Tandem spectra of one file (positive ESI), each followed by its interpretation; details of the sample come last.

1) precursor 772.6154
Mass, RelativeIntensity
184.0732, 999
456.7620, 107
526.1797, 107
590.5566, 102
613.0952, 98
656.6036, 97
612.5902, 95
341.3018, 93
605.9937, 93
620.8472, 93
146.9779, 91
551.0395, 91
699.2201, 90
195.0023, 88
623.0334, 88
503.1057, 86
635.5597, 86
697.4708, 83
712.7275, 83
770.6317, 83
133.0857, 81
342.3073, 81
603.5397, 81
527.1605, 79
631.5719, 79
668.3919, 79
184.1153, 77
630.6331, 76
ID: Tentatively the lipid PC O-36:2 (C44H86NO7P, [M+H]+). A better scan would help confirm this. RT 7.4 min.
Annotated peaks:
- 656.6036 = C40H83NO3P+ (C4H4O4 lost)
- 612.5902 = C38H78NO4+ (C6H9O3P lost)
- 590.5566 = C35H77NO3P+ (C9H10O4 lost)
- 341.3018 = C21H41O3+

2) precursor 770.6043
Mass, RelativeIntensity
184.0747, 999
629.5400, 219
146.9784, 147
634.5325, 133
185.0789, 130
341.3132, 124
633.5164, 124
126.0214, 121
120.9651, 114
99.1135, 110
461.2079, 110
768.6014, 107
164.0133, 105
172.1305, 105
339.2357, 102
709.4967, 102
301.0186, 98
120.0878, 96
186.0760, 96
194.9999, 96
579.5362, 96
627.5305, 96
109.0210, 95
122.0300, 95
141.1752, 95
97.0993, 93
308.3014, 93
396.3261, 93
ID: Tentatively the lipid PC O-36:3 (C44H84NO7P, [M+H]+). RT 7.7 min.
Annotated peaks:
- 634.5325 = C39H73NO3P+ (C5H12O4 lost)
- 627.5305 = C41H71O4+ (C3H14NO3P lost)
- 579.5362 = C37H71O4+ (C7H14NO3P lost)
- 396.3261 = C27H42NO+
- 186.0760 = C8H12NO4+

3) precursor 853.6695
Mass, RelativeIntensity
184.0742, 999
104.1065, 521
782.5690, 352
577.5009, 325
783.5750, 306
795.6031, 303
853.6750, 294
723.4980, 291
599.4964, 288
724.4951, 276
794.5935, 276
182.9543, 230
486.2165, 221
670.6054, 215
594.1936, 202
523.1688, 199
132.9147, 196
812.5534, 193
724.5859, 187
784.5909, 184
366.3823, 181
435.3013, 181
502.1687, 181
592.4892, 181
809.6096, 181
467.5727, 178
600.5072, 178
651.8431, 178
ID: Best ion formula, uncertain: C47H95N2NaO7P+. This ion alone may not settle the call. RT 9.9 min.

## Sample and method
MS platform: maXis
Run details: run type: blank
Dataset: 3D WinCF Tubes
